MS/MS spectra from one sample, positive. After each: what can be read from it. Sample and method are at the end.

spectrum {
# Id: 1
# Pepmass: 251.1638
95.0854;191 (C7H11+)
145.1013;101 (C11H13+)
147.1166;232 (C11H15+)
172.8843;95
173.1314;380 (C13H17+ (C2H6O3 lost))
187.1483;141 (C14H19+ (CH2O2 + H2O lost))
226.1610;97
233.1528;112 (C15H21O2+ (H2O lost))
251.1646;999 (C15H23O3+ precursor)
}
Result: Tentative composition C15H23O3+.
Ranked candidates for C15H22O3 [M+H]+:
- CC1CC(=O)CC2(C)C1CCC1(C)OC(=O)CC12: 12%
- CC1(C)OC23CC1CCC2(C)CC(=O)C=C3CO: 5%
- not listed: 83%

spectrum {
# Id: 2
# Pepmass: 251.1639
133.1010;34 (C10H13+)
145.1011;62 (C11H13+)
173.1326;61 (C13H17+ (C2H6O3 lost))
187.1477;77 (C14H19+ (CH2O2 + H2O lost))
220.0435;70
233.1525;116
251.1637;999 (C15H23O3+ precursor)
}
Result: Composition C15H23O3+; not identified further.

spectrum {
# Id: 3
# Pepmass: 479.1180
57.0341;32
85.0282;56 (C4H5O2+)
220.0472;35
317.0652;999 (C16H13O7+)
474.4651;30
}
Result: Composition C22H23O12+; not identified further. Class: Flavonoids. A better scan would help confirm this.

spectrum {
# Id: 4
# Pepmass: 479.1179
85.0283;91 (C4H5O2+)
109.9847;20
271.0449;21
304.2348;24
304.2712;27
317.0652;999 (C16H13O7+)
427.8228;24
}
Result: Tentative composition C22H23O12+.

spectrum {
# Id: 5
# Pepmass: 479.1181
55.9457;27
59.9797;30
85.0282;57 (C4H5O2+)
212.1499;33
220.0526;44
317.0650;999 (C16H13O7+)
}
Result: Composition C22H23O12+; not identified further. A better scan would help confirm this.

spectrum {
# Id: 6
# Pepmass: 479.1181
85.0285;69 (C4H5O2+)
91.0126;26
118.8795;31
138.8190;30
310.0433;29
317.0653;999 (C16H13O7+)
}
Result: Tentative composition C22H23O12+.

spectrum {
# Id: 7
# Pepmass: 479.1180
167.0338;841 (C8H7O4+)
220.0397;585
274.0479;999 (C14H10O6+•)
327.7414;597
}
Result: Tentative composition C22H23O12+.

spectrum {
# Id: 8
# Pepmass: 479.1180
85.0283;70 (C4H5O2+)
220.0491;70
317.0652;999 (C16H13O7+)
466.1594;60
}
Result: Composition C22H23O12+; not identified further. A better scan would help confirm this.

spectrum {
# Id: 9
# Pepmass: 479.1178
85.0281;44 (C4H5O2+)
87.9775;40
280.1778;36
317.0654;999 (C16H13O7+)
321.3771;38
390.0684;35
393.6736;34
394.4099;38
}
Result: Tentative composition C22H23O12+.

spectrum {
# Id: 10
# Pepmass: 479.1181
105.0696;579 (C8H9+)
119.0855;649 (C9H11+)
131.0854;616 (C10H11+)
145.1008;999 (C11H13+)
157.1012;338 (C12H13+)
159.1166;874 (C12H15+)
171.1167;686 (C13H15+)
173.1322;809 (C13H17+)
187.1487;302 (C14H19+)
317.0647;292 (C16H13O7+)
}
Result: Tentative composition C22H23O12+. A better scan would help confirm this.

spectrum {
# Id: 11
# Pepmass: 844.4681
105.0699;792 (C8H9+)
119.0855;659 (C9H11+)
131.0855;765 (C10H11+)
133.1012;453 (C10H13+)
145.1012;910 (C11H13+)
157.1010;440 (C12H13+)
159.1167;719 (C12H15+)
171.1167;446 (C13H15+)
173.1324;999 (C13H17+)
187.1480;708 (C14H19+)
}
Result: [M+NH4]+ of C42H66O16; probably 3-Glu-28-Glu Medicagenic acid (NMR), CC1(C)CCC2(C(=O)OC3OC(CO)C(O)C(O)C3O)CCC3(C)C(=CCC4C5(C)CC(O)C(OC6OC(CO)C(O)C(O)C6O)C(C)(C(=O)O)C5CCC43C)C2C1 or a near isomer.

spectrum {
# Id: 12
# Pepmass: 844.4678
93.0698;475 (C7H9+)
105.0700;848 (C8H9+)
107.0857;511 (C8H11+)
119.0857;688 (C9H11+)
131.0856;999 (C10H11+)
133.1009;493 (C10H13+)
145.1010;961 (C11H13+)
159.1164;718 (C12H15+)
173.1325;957 (C13H17+)
187.1479;587 (C14H19+)
}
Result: [M+NH4]+ of C42H66O16; probably 3-Glu-28-Glu Medicagenic acid (NMR), CC1(C)CCC2(C(=O)OC3OC(CO)C(O)C(O)C3O)CCC3(C)C(=CCC4C5(C)CC(O)C(OC6OC(CO)C(O)C(O)C6O)C(C)(C(=O)O)C5CCC43C)C2C1 or a near isomer.

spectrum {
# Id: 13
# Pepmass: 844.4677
105.0700;824 (C8H9+)
107.0857;585 (C8H11+)
119.0852;680 (C9H11+)
131.0852;869 (C10H11+)
133.1012;520 (C10H13+)
145.1010;979 (C11H13+)
159.1174;926 (C12H15+)
171.1169;632 (C13H15+)
173.1326;999 (C13H17+)
187.1485;615 (C14H19+)
}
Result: [M+NH4]+ of C42H66O16; probably 3-Glu-28-Glu Medicagenic acid (NMR), CC1(C)CCC2(C(=O)OC3OC(CO)C(O)C(O)C3O)CCC3(C)C(=CCC4C5(C)CC(O)C(OC6OC(CO)C(O)C(O)C6O)C(C)(C(=O)O)C5CCC43C)C2C1 or a near isomer.

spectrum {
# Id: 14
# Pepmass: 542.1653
65.0389;13
69.0336;13
81.0335;66 (C5H5O+)
85.0284;12
91.0542;316 (C7H7+)
119.0491;790 (C8H7O+)
147.0439;999 (C9H7O2+)
199.0390;30
}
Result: Tentative composition C27H28NO11+.
Ranked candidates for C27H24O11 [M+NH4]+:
- O=C(C=Cc1ccc(O)cc1)OCC1OC(Oc2cccc3cc4c(c(O)c23)C(=O)OC4)C(O)C(O)C1O: 31%
- not listed: 69%

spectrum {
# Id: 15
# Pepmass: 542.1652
81.0335;19
109.0282;20
119.0490;24
147.0439;999 (C9H7O2+)
165.0544;51 (C9H9O3+)
215.0266;13
217.0489;13
291.0859;65 (C15H15O6+)
}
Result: Tentatively O=C(C=Cc1ccc(O)cc1)OCC1OC(Oc2cccc3cc4c(c(O)c23)C(=O)OC4)C(O)C(O)C1O or a related isomer (C27H24O11, [M+NH4]+).
Ranked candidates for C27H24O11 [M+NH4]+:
- O=C(C=Cc1ccc(O)cc1)OCC1OC(Oc2cccc3cc4c(c(O)c23)C(=O)OC4)C(O)C(O)C1O: 55%
- O=C(C=Cc1ccc(O)cc1)OCC1OC(Oc2c3c(cc4ccc(=O)oc24)CC=CO3)C(O)C(O)C1O (in silico): 3%
- not listed: 42%

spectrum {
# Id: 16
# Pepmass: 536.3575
63.0957;108
113.0959;604 (C7H13O+)
147.0441;999 (C9H7O2+)
220.0400;238
343.8594;116
453.4996;112
}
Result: Composition C30H50NO7+; not identified further. A better scan would help confirm this.

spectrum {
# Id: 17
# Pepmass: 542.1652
69.0335;13
81.0335;46 (C5H5O+)
85.0283;12
91.0543;22
109.0284;19
119.0491;103 (C8H7O+)
147.0439;999 (C9H7O2+)
165.0546;16
199.0392;10
291.0862;11
}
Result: Tentatively O=C(C=Cc1ccc(O)cc1)OCC1OC(Oc2cccc3cc4c(c(O)c23)C(=O)OC4)C(O)C(O)C1O or a related isomer (C27H24O11, [M+NH4]+).
Ranked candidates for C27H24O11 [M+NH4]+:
- O=C(C=Cc1ccc(O)cc1)OCC1OC(Oc2cccc3cc4c(c(O)c23)C(=O)OC4)C(O)C(O)C1O: 55%
- O=C(C=Cc1ccc(O)cc1)OCC1OC(Oc2c3c(cc4ccc(=O)oc24)CC=CO3)C(O)C(O)C1O (in silico): 3%
- not listed: 42%

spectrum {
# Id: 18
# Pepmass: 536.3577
95.0854;395 (C7H11+)
97.0645;66 (C6H9O+)
111.0438;77 (C6H7O2+)
113.0962;999 (C7H13O+)
135.0800;63 (C9H11O+)
147.0439;435 (C9H7O2+)
149.0955;191 (C10H13O+)
167.1068;212 (C10H15O2+)
220.0370;88
465.2978;70
}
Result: Tentatively Cucurbitacin R, CC(C)(O)CCC(=O)C(C)(O)C1C(O)CC2(C)C3CC=C4C(CC(O)C(=O)C4(C)C)C3(C)C(=O)CC12C (C30H46O7, [M+NH4]+).
Ranked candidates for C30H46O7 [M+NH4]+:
- Cucurbitacin R, CC(C)(O)CCC(=O)C(C)(O)C1C(O)CC2(C)C3CC=C4C(CC(O)C(=O)C4(C)C)C3(C)C(=O)CC12C: 61%
- not listed: 39%

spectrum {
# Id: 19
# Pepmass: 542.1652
53.0389;10
65.0387;27
69.0335;24
81.0335;76 (C5H5O+)
91.0542;349 (C7H7+)
119.0491;826 (C8H7O+)
147.0439;999 (C9H7O2+)
199.0389;30
}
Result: Tentative composition C27H28NO11+.
Ranked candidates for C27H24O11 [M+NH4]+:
- O=C(C=Cc1ccc(O)cc1)OCC1OC(Oc2cccc3cc4c(c(O)c23)C(=O)OC4)C(O)C(O)C1O: 31%
- not listed: 69%

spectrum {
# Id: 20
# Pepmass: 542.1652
69.0335;11
81.0334;40 (C5H5O+)
85.0282;13
91.0542;21
109.0283;17
119.0491;98 (C8H7O+)
147.0439;999 (C9H7O2+)
147.0712;10
165.0545;15
}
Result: Tentatively O=C(C=Cc1ccc(O)cc1)OCC1OC(Oc2cccc3cc4c(c(O)c23)C(=O)OC4)C(O)C(O)C1O or a related isomer (C27H24O11, [M+NH4]+).
Ranked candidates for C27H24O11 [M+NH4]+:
- O=C(C=Cc1ccc(O)cc1)OCC1OC(Oc2cccc3cc4c(c(O)c23)C(=O)OC4)C(O)C(O)C1O: 55%
- O=C(C=Cc1ccc(O)cc1)OCC1OC(Oc2c3c(cc4ccc(=O)oc24)CC=CO3)C(O)C(O)C1O (in silico): 3%
- not listed: 42%

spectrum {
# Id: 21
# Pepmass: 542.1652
81.0336;18
109.0285;20
119.0490;27
147.0439;999 (C9H7O2+)
147.0712;10
165.0545;50 (C9H9O3+)
215.1270;13
217.0484;18
291.0862;60 (C15H15O6+)
}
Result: Tentatively O=C(C=Cc1ccc(O)cc1)OCC1OC(Oc2cccc3cc4c(c(O)c23)C(=O)OC4)C(O)C(O)C1O or a related isomer (C27H24O11, [M+NH4]+).
Ranked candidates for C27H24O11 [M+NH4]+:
- O=C(C=Cc1ccc(O)cc1)OCC1OC(Oc2cccc3cc4c(c(O)c23)C(=O)OC4)C(O)C(O)C1O: 55%
- O=C(C=Cc1ccc(O)cc1)OCC1OC(Oc2c3c(cc4ccc(=O)oc24)CC=CO3)C(O)C(O)C1O (in silico): 3%
- not listed: 42%

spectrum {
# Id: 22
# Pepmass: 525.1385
81.0333;30
109.0281;25
119.0490;30
147.0439;999 (C9H7O2+)
165.0542;38
215.0662;12
215.0908;22
291.0866;21
}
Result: Tentative composition C27H25O11+.
Ranked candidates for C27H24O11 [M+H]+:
- O=C(C=Cc1ccc(O)cc1)OCC1OC(Oc2cccc3cc4c(c(O)c23)C(=O)OC4)C(O)C(O)C1O: 41%
- not listed: 59%

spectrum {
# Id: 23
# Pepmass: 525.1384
65.0386;25
81.0336;64 (C5H5O+)
91.0542;452 (C7H7+)
119.0491;999 (C8H7O+)
147.0439;882 (C9H7O2+)
199.0392;23
220.0488;24
295.7452;12
310.3280;14
}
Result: Tentative composition C27H25O11+.
Ranked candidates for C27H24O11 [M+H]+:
- O=C(C=Cc1ccc(O)cc1)OCC1OC(Oc2cccc3cc4c(c(O)c23)C(=O)OC4)C(O)C(O)C1O: 21%
- not listed: 79%

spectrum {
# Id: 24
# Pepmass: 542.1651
81.0334;21
109.0283;20
119.0488;21
147.0439;999 (C9H7O2+)
165.0546;49 (C9H9O3+)
215.0274;30
291.0861;70 (C15H15O6+)
}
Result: Tentatively O=C(C=Cc1ccc(O)cc1)OCC1OC(Oc2cccc3cc4c(c(O)c23)C(=O)OC4)C(O)C(O)C1O or a related isomer (C27H24O11, [M+NH4]+).
Ranked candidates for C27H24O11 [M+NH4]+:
- O=C(C=Cc1ccc(O)cc1)OCC1OC(Oc2cccc3cc4c(c(O)c23)C(=O)OC4)C(O)C(O)C1O: 55%
- O=C(C=Cc1ccc(O)cc1)OCC1OC(Oc2c3c(cc4ccc(=O)oc24)CC=CO3)C(O)C(O)C1O (in silico): 3%
- not listed: 42%

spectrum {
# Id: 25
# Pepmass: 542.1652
81.0336;41 (C5H5O+)
91.0542;23
119.0490;89 (C8H7O+)
147.0439;999 (C9H7O2+)
}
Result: Tentatively O=C(C=Cc1ccc(O)cc1)OCC1OC(Oc2cccc3cc4c(c(O)c23)C(=O)OC4)C(O)C(O)C1O or a related isomer (C27H24O11, [M+NH4]+).
Ranked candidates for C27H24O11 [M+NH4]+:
- O=C(C=Cc1ccc(O)cc1)OCC1OC(Oc2cccc3cc4c(c(O)c23)C(=O)OC4)C(O)C(O)C1O: 55%
- O=C(C=Cc1ccc(O)cc1)OCC1OC(Oc2c3c(cc4ccc(=O)oc24)CC=CO3)C(O)C(O)C1O (in silico): 3%
- not listed: 42%

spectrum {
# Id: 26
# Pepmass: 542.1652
69.0335;16
81.0336;81 (C5H5O+)
85.0284;13
91.0543;347 (C7H7+)
119.0491;859 (C8H7O+)
147.0439;999 (C9H7O2+)
199.0394;14
215.0719;35
215.0973;54
304.2597;13
}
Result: Tentatively O=C(C=Cc1ccc(O)cc1)OCC1OC(Oc2cccc3cc4c(c(O)c23)C(=O)OC4)C(O)C(O)C1O or a related isomer (C27H24O11, [M+NH4]+).
Ranked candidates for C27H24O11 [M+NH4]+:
- O=C(C=Cc1ccc(O)cc1)OCC1OC(Oc2cccc3cc4c(c(O)c23)C(=O)OC4)C(O)C(O)C1O: 51%
- O=C(C=Cc1ccc(O)cc1)OCC1OC(Oc2c3c(cc4ccc(=O)oc24)CC=CO3)C(O)C(O)C1O (in silico): 3%
- not listed: 46%

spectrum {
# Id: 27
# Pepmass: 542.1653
81.0335;16
109.0285;14
119.0491;14
147.0439;999 (C9H7O2+)
165.0546;51 (C9H9O3+)
215.0230;20
215.0505;26
291.0854;57 (C15H15O6+)
}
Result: Tentatively O=C(C=Cc1ccc(O)cc1)OCC1OC(Oc2cccc3cc4c(c(O)c23)C(=O)OC4)C(O)C(O)C1O or a related isomer (C27H24O11, [M+NH4]+).
Ranked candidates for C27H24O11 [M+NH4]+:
- O=C(C=Cc1ccc(O)cc1)OCC1OC(Oc2cccc3cc4c(c(O)c23)C(=O)OC4)C(O)C(O)C1O: 55%
- O=C(C=Cc1ccc(O)cc1)OCC1OC(Oc2c3c(cc4ccc(=O)oc24)CC=CO3)C(O)C(O)C1O (in silico): 3%
- not listed: 42%

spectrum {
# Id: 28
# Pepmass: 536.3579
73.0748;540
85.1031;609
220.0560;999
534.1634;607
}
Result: Composition C30H50NO7+; not identified further. A better scan would help confirm this. Some main peaks are unassigned, so the spectrum may be mixed.

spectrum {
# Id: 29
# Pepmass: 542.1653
81.0331;16
119.0491;18
147.0439;999 (C9H7O2+)
165.0541;48 (C9H9O3+)
209.1284;10
215.0414;71
217.0478;11
291.0870;70 (C15H15O6+)
}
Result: Tentatively O=C(C=Cc1ccc(O)cc1)OCC1OC(Oc2cccc3cc4c(c(O)c23)C(=O)OC4)C(O)C(O)C1O or a related isomer (C27H24O11, [M+NH4]+).
Ranked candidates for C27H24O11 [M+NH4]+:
- O=C(C=Cc1ccc(O)cc1)OCC1OC(Oc2cccc3cc4c(c(O)c23)C(=O)OC4)C(O)C(O)C1O: 54%
- O=C(C=Cc1ccc(O)cc1)OCC1OC(Oc2c3c(cc4ccc(=O)oc24)CC=CO3)C(O)C(O)C1O (in silico): 3%
- not listed: 43%

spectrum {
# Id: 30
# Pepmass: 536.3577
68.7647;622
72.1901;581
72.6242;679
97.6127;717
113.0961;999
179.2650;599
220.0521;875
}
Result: Composition C30H50NO7+; not identified further. A better scan would help confirm this. Some main peaks are unassigned, so the spectrum may be mixed.

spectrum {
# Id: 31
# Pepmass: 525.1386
74.9745;14
81.0331;17
100.9722;16
109.0284;16
119.0491;27
133.0175;17
147.0439;999 (C9H7O2+)
215.0887;132
291.0867;28
}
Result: Tentative composition C27H25O11+.
Ranked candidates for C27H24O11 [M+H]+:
- O=C(C=Cc1ccc(O)cc1)OCC1OC(Oc2cccc3cc4c(c(O)c23)C(=O)OC4)C(O)C(O)C1O: 41%
- not listed: 59%

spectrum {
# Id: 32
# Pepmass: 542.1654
65.0387;18
81.0335;70 (C5H5O+)
91.0543;348 (C7H7+)
119.0491;866 (C8H7O+)
147.0439;999 (C9H7O2+)
199.0381;31
220.0659;21
228.9219;19
}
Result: Tentative composition C27H28NO11+.
Ranked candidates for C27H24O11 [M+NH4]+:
- O=C(C=Cc1ccc(O)cc1)OCC1OC(Oc2cccc3cc4c(c(O)c23)C(=O)OC4)C(O)C(O)C1O: 31%
- not listed: 69%

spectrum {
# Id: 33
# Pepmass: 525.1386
81.0338;28
109.0286;15
119.0491;45 (C8H7O+)
147.0440;999 (C9H7O2+)
165.0542;43 (C9H9O3+)
215.1134;54
215.1389;31
291.0875;18
304.2443;17
399.8911;14
}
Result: Tentative composition C27H25O11+.
Ranked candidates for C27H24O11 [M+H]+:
- O=C(C=Cc1ccc(O)cc1)OCC1OC(Oc2cccc3cc4c(c(O)c23)C(=O)OC4)C(O)C(O)C1O: 41%
- not listed: 59%

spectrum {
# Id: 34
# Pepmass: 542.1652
81.0333;22
91.0541;29
119.0491;114 (C8H7O+)
147.0439;999 (C9H7O2+)
199.0375;22
217.0490;22
220.0584;10
}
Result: Tentatively O=C(C=Cc1ccc(O)cc1)OCC1OC(Oc2cccc3cc4c(c(O)c23)C(=O)OC4)C(O)C(O)C1O or a related isomer (C27H24O11, [M+NH4]+).
Ranked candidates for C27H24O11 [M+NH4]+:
- O=C(C=Cc1ccc(O)cc1)OCC1OC(Oc2cccc3cc4c(c(O)c23)C(=O)OC4)C(O)C(O)C1O: 55%
- O=C(C=Cc1ccc(O)cc1)OCC1OC(Oc2c3c(cc4ccc(=O)oc24)CC=CO3)C(O)C(O)C1O (in silico): 3%
- not listed: 42%
